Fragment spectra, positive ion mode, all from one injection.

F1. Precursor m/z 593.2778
data = [(83.050, 6, "C5H7O+"), (99.044, 91, "C5H7O2+"), (100.048, 5), (101.060, 13, "C5H9O2+"), (111.044, 19, "C6H7O2+"), (123.092, 35), (127.075, 4, "C7H11O2+"), (129.055, 5, "C6H9O3+"), (149.071, 18), (155.070, 100), (156.074, 9), (161.081, 6, "C7H13O4+"), (173.081, 29, "C8H13O4+"), (199.096, 3), (217.107, 36, "C10H17O5+"), (218.110, 4), (261.133, 10, "C12H21O6+"), (271.155, 6, "C14H23O5+"), (297.134, 4, "C15H21O6+"), (315.143, 12, "C15H23O7+"), (323.113, 3), (389.180, 6, "C18H29O9+"), (433.206, 20, "C20H33O10+ (C7H12O4 lost)"), (434.209, 5), (445.197, 3)]
What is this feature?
Ion formula probably C27H45O14+. This ion alone may not settle the call. Retention 264 s.

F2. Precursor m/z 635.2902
data = [(83.050, 16, "C5H7O+"), (89.060, 4), (101.060, 14, "C5H9O2+"), (111.044, 66, "C6H7O2+"), (112.048, 5), (123.081, 6, "C8H11O+"), (127.075, 4, "C7H11O2+"), (129.055, 29, "C6H9O3+"), (147.065, 8, "C6H11O4+"), (155.070, 100), (156.073, 9), (173.081, 79, "C8H13O4+"), (174.084, 7), (185.081, 20, "C9H13O4+"), (199.096, 6, "C10H15O4+"), (217.107, 52, "C10H17O5+"), (218.110, 7), (229.107, 16, "C11H17O5+"), (273.133, 5, "C13H21O6+"), (291.143, 4, "C13H23O7+"), (345.154, 3), (389.180, 6, "C18H29O9+"), (401.180, 37, "C19H29O9+"), (402.184, 9), (433.206, 7, "C20H33O10+"), (617.280, 13, "C29H45O14+ (H2O lost)"), (618.283, 6), (635.282, 5)]
Annotation?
C29H47O15+; most likely C29H46O15 as [M+H]+. No structure assigned. Retention 264 s.

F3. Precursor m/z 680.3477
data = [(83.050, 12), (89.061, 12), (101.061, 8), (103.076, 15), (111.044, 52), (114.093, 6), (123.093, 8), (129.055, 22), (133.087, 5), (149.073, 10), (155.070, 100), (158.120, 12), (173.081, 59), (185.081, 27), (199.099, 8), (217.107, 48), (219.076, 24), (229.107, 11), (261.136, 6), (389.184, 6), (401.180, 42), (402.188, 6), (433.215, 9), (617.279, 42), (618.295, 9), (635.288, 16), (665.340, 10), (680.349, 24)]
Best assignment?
Mass differences fit C2H7N to 635.288. Small ions: 158.120 C8H16NO2+, 123.093 C7H11N2+, 89.061 C4H9O2+. Retention 265 s.

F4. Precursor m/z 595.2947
data = [(83.050, 6, "C5H7O+"), (99.044, 7, "C5H7O2+"), (101.060, 83, "C5H9O2+"), (102.063, 5), (111.044, 18, "C6H7O2+"), (123.092, 5), (127.075, 4, "C7H11O2+"), (129.055, 5, "C6H9O3+"), (149.071, 3), (155.070, 100), (156.073, 11), (163.096, 4, "C7H15O4+"), (173.081, 29, "C8H13O4+"), (174.084, 3), (199.096, 3), (217.107, 44, "C10H17O5+"), (218.110, 6), (261.133, 10, "C12H21O6+"), (317.159, 11, "C15H25O7+"), (337.126, 4), (389.180, 6, "C18H29O9+"), (433.207, 22, "C20H33O10+ (C7H14O4 lost)"), (434.210, 8), (453.210, 7), (497.201, 4, "C24H33O11+ (C3H14O3 lost)")]
Identity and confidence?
C27H47O14+; most likely C27H46O14 as [M+H]+. No structure assigned. Retention 265 s.

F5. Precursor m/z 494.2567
data = [(83.050, 6, "C5H7O+"), (89.060, 5, "C4H9O2+"), (103.076, 3), (111.044, 23, "C6H7O2+"), (114.092, 46), (115.095, 5), (123.092, 4), (127.075, 4), (129.055, 6, "C6H9O3+"), (149.071, 6), (155.070, 100), (156.074, 8), (158.118, 3), (173.081, 33, "C8H13O4+"), (174.084, 3), (185.081, 4), (199.097, 7, "C10H15O4+"), (215.118, 4), (217.107, 32, "C10H17O5+"), (218.110, 4), (219.174, 7, "C15H23O+"), (229.155, 5), (233.129, 4), (261.133, 8, "C12H21O6+"), (389.180, 11, "C18H29O9+ (C4H11NO2 lost)"), (433.206, 34, "C20H33O10+ (C2H7NO lost)"), (434.210, 9), (477.232, 6, "C22H37O11+ (NH3 lost)")]
Best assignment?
Ion formula probably C22H40NO11+. Retention 266 s.

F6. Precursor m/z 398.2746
data = [(85.066, 3), (87.045, 11, "C4H7O2+"), (89.060, 15, "C4H9O2+"), (103.076, 100, "C5H11O2+"), (104.079, 6), (111.046, 6, "C6H7O2+"), (114.092, 26), (117.093, 4), (123.093, 13), (129.055, 4, "C6H9O3+"), (129.091, 6, "C7H13O2+"), (133.088, 6, "C6H13O3+"), (147.101, 32, "C7H15O3+"), (149.071, 18), (155.072, 10), (167.084, 4), (193.100, 5, "C15H13+"), (219.076, 5), (398.276, 8, "C18H40NO8+ precursor")]
Best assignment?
Ion formula C18H40NO8+; adduct and structure open. Likely class: Organooxygen compounds. A better scan would help confirm this. Retention 267 s.

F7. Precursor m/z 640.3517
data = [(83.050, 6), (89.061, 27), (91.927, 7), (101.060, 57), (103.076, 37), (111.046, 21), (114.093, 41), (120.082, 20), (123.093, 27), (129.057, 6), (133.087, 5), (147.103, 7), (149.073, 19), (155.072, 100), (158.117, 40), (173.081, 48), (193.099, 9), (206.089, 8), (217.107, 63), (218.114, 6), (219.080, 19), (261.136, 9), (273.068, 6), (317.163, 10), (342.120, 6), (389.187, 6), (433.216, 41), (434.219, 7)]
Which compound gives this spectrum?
Small ions: 123.093 C7H11N2+, 89.061 C4H9O2+. Retention 268 s.

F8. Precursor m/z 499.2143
data = [(83.050, 1, "C5H7O+"), (87.045, 2, "C4H7O2+"), (89.060, 9, "C4H9O2+"), (100.053, 1), (101.061, 1, "C5H9O2+"), (103.076, 10, "C5H11O2+"), (111.044, 3, "C6H7O2+"), (114.091, 1), (123.093, 1), (129.055, 2, "C6H9O3+"), (133.086, 6, "C6H13O3+"), (147.101, 5, "C7H15O3+"), (149.071, 2), (155.070, 6), (156.075, 1), (163.030, 1), (173.081, 4), (174.086, 1), (177.112, 1, "C8H17O4+"), (193.100, 1), (208.102, 1), (217.107, 3), (219.076, 2), (220.083, 1), (247.112, 1), (251.080, 1), (273.064, 1, "C11H13O8+"), (499.214, 100, "C22H36NaO11+ precursor")]
Which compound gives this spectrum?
C22H36NaO11+; most likely C22H36O11 as [M+Na]+. No structure assigned. Likely class: Carboxylic acids and derivatives. This ion alone may not settle the call. Retention 268 s.

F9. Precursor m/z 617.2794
data = [(83.050, 12, "C5H7O+"), (89.060, 5, "C4H9O2+"), (101.060, 10, "C5H9O2+"), (103.076, 8, "C5H11O2+"), (111.044, 61, "C6H7O2+"), (112.048, 4), (123.080, 6, "C8H11O+"), (127.075, 4), (129.055, 26, "C6H9O3+"), (147.065, 8, "C6H11O4+"), (149.071, 3), (155.070, 100), (156.074, 8), (173.081, 54), (174.084, 5), (175.074, 5), (185.081, 5), (199.096, 5), (217.107, 44), (218.110, 5), (229.107, 17), (389.180, 8), (433.206, 12), (617.278, 94, "C27H46NaO14+ precursor")]
Identity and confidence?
C27H46NaO14+; most likely C27H46O14 as [M+Na]+. No structure assigned. This ion alone may not settle the call. Retention 269 s.

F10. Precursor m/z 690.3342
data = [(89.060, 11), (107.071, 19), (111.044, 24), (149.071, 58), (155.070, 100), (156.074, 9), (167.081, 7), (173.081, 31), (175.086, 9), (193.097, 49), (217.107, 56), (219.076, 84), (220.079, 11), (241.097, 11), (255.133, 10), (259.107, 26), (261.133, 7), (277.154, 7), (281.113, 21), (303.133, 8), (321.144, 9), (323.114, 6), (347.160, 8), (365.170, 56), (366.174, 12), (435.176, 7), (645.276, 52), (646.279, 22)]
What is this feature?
Mass differences fit C2H7N to 645.276. Small ions: 89.060 C4H9O2+. Retention 270 s.

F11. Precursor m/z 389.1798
data = [(83.050, 9, "C5H7O+"), (89.060, 4), (111.044, 30, "C6H7O2+"), (113.060, 5, "C6H9O2+"), (115.075, 12, "C6H11O2+"), (127.075, 5, "C7H11O2+"), (129.055, 13, "C6H9O3+"), (143.070, 7, "C7H11O3+"), (149.023, 84, "C8H5O3+"), (155.070, 100), (156.074, 8), (161.081, 7, "C7H13O4+"), (167.034, 9, "C8H7O4+"), (173.081, 26, "C8H13O4+"), (187.096, 58, "C9H15O4+"), (217.107, 17, "C10H17O5+ (C8H12O4 lost)"), (261.133, 3), (345.153, 4), (389.180, 25, "C18H29O9+ precursor")]
Best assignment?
Tentatively 1,4,7,14,17-pentaoxacyclotricosane-8,13,18,23-tetrone, O=C1CCCCC(=O)OCCOC(=O)CCCCC(=O)OCCOCCO1 (C18H28O9, [M+H]+). Retention 276 s.
Candidates for C18H28O9 [M+H]+, with the chance of each: 1,4,7,14,17-pentaoxacyclotricosane-8,13,18,23-tetrone, O=C1CCCCC(=O)OCCOC(=O)CCCCC(=O)OCCOCCO1: 0.63; something else: 0.37

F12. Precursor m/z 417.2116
data = [(83.050, 12, "C5H7O+"), (101.060, 12, "C5H9O2+"), (111.044, 46, "C6H7O2+"), (112.048, 4), (127.075, 5, "C7H11O2+"), (129.055, 18, "C6H9O3+"), (147.065, 4, "C6H11O4+"), (155.070, 100), (156.074, 10), (173.081, 82, "C8H13O4+"), (174.084, 8), (183.101, 6, "C10H15O3+"), (199.096, 4), (217.107, 50, "C10H17O5+"), (218.110, 6), (227.128, 7, "C12H19O4+ (C8H14O5 lost)"), (345.154, 19, "C16H25O8+ (C4H8O lost)"), (346.157, 4), (417.211, 28, "C20H33O9+ precursor")]
Annotation?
C20H33O9+; most likely C20H32O9 as [M+H]+. No structure assigned. Retention 276 s.
Candidates for C20H32O9 [M+H]+, with the chance of each: O=C1CCCCC(=O)OCCOCCOC(=O)CCCCC(=O)OCCCCO1 (in silico): 0.12; CC1CCOC(=O)CCCCC(=O)OCCOCCOC(=O)CCCCC(=O)O1 (in silico): 0.03; something else: 0.85

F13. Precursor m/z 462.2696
data = [(83.050, 4, "C5H7O+"), (87.045, 4, "C4H7O2+"), (89.061, 16, "C4H9O2+"), (101.061, 7, "C5H9O2+"), (103.077, 14, "C5H11O2+"), (111.044, 36, "C6H7O2+"), (114.093, 21), (123.081, 21, "C8H11O+"), (123.093, 18), (129.056, 16, "C6H9O3+"), (133.087, 7, "C6H13O3+"), (149.071, 27), (155.070, 91), (156.075, 4), (158.118, 14, "C8H16NO2+"), (173.081, 64, "C8H13O4+"), (175.089, 8), (193.097, 17), (217.107, 53, "C10H17O5+"), (219.079, 11, "C16H11O+"), (228.272, 12, "C15H34N+"), (337.130, 4), (345.155, 19, "C16H25O8+ (C6H15NO lost)"), (381.121, 3), (417.161, 5), (417.211, 100, "C20H33O9+ (C2H7N lost)"), (418.213, 13), (462.268, 48, "C22H40NO9+ precursor")]
Annotation?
Ion formula probably C22H40NO9+. The call may need more than this one scan. Retention 277 s.

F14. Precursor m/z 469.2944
data = [(75.101, 12), (87.045, 9, "C4H7O2+"), (89.060, 13), (100.076, 97, "C5H10NO+"), (103.076, 26, "C5H11O2+"), (111.044, 23, "C6H7O2+"), (114.091, 38, "C6H12NO+"), (123.082, 8, "C8H11O+"), (123.093, 29, "C7H11N2+"), (149.071, 80, "C8H9N2O+"), (155.070, 49), (158.118, 19, "C8H16NO2+"), (167.121, 14), (173.083, 26, "C9H9N4+"), (175.050, 25, "C9H7N2O2+"), (193.097, 24, "C10H13N2O2+"), (217.107, 30), (219.080, 10, "C16H11O+"), (222.160, 59, "C12H20N3O+"), (223.164, 12), (230.129, 24, "C13H16N3O+"), (248.139, 29, "C13H18N3O2+"), (323.114, 72), (324.122, 14), (352.213, 83, "C20H26N5O+ (C5H11NO2 lost)"), (353.215, 20), (396.202, 100, "C21H26N5O3+ (C4H11N lost)"), (397.206, 38)]
What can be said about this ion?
C25H37N6O3+; most likely C25H36N6O3 as [M+H]+. No structure assigned. Retention 278 s.

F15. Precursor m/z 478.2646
data = [(83.050, 6, "C5H7O+"), (83.087, 5, "C6H11+"), (87.045, 8, "C4H7O2+"), (89.060, 31, "C4H9O2+"), (103.076, 44, "C5H11O2+"), (111.046, 18, "C6H7O2+"), (114.093, 19), (123.093, 5), (129.055, 6, "C6H9O3+"), (133.086, 17, "C6H13O3+"), (140.032, 9), (147.101, 11, "C7H15O3+"), (149.073, 6), (155.070, 100), (156.076, 11), (158.120, 5, "C8H16NO2+"), (173.081, 29, "C8H13O4+"), (217.107, 22, "C10H17O5+"), (219.080, 5, "C16H11O+"), (227.022, 11), (229.005, 8), (245.186, 11), (261.137, 5), (345.161, 5), (389.180, 16, "C18H29O9+ (C4H11NO lost)"), (433.206, 74, "C20H33O10+ (C2H7N lost)"), (434.211, 8), (478.265, 18, "C22H40NO10+ precursor")]
What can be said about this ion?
C22H40NO10+; most likely C22H36O10 as [M+NH4]+. No structure assigned. A better scan would help confirm this. Retention 279 s.

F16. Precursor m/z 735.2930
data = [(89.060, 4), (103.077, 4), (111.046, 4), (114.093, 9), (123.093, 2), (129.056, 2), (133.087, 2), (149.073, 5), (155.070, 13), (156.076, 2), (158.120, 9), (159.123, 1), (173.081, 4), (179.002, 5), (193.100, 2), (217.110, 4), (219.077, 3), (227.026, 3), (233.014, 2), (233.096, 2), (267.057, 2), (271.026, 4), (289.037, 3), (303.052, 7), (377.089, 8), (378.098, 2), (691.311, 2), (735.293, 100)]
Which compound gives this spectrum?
Small ions: 158.120 C8H16NO2+, 123.093 C7H11N2+, 89.060 C4H9O2+. Retention 281 s.

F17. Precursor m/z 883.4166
data = [(83.050, 6, "C5H7O+"), (111.044, 18, "C6H7O2+"), (127.075, 4, "C7H11O2+"), (129.055, 4, "C6H9O3+"), (155.070, 100), (156.073, 9), (173.081, 40, "C8H13O4+"), (174.084, 4), (199.096, 4), (217.107, 37, "C10H17O5+"), (218.110, 4), (261.133, 7, "C12H21O6+"), (389.180, 9), (433.206, 19), (434.210, 5), (649.305, 6, "C30H49O15+")]
What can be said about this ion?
Ion formula probably C40H67O21+. Retention 283 s.

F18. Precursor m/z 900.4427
data = [(83.050, 5, "C5H7O+"), (111.044, 18, "C6H7O2+"), (127.075, 3), (129.055, 4, "C6H9O3+"), (155.070, 100), (156.073, 9), (173.081, 45, "C8H13O4+"), (174.084, 4), (199.096, 4), (217.107, 47, "C10H17O5+"), (218.110, 5), (261.133, 9, "C12H21O6+"), (345.154, 3), (389.180, 13), (433.206, 31), (434.210, 7), (605.279, 3), (649.306, 10, "C30H49O15+"), (650.309, 4), (865.405, 3)]
What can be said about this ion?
C40H70NO21+; most likely C40H66O21 as [M+NH4]+. No structure assigned. Retention 283 s.

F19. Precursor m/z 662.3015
data = [(89.060, 19, "C4H9O2+"), (103.076, 25, "C5H11O2+"), (107.071, 25, "C4H11O3+"), (111.044, 36, "C6H7O2+"), (129.055, 9, "C6H9O3+"), (149.071, 74, "C8H9N2O+"), (155.070, 100), (156.074, 9), (173.081, 44), (175.050, 12, "C9H7N2O2+"), (175.086, 12), (193.097, 56, "C10H13N2O2+"), (213.102, 14, "C13H13N2O+"), (215.118, 9, "C13H15N2O+"), (217.107, 87), (218.110, 12), (219.076, 97, "C11H11N2O3+"), (220.079, 13), (255.134, 13, "C12H19N2O4+"), (259.107, 47), (261.133, 16), (281.113, 26), (323.114, 24), (365.170, 56), (366.173, 14), (367.138, 8), (645.276, 42, "C31H41N4O11+ (NH3 lost)"), (646.279, 18)]
What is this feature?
Ion formula probably C31H44N5O11+. Retention 283 s.

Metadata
Source: Homo sapiens
Acquired on: Q Exactive
Preparation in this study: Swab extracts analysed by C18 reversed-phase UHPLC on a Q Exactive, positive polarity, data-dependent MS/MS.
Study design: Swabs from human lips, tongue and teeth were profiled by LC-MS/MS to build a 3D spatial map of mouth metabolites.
Method: C18 RP-UHPLC, Q Exactive, positive mode
Material: mouth swab
Data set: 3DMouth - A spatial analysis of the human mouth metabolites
Keywords: Human, Swab, Mouth, Teeth
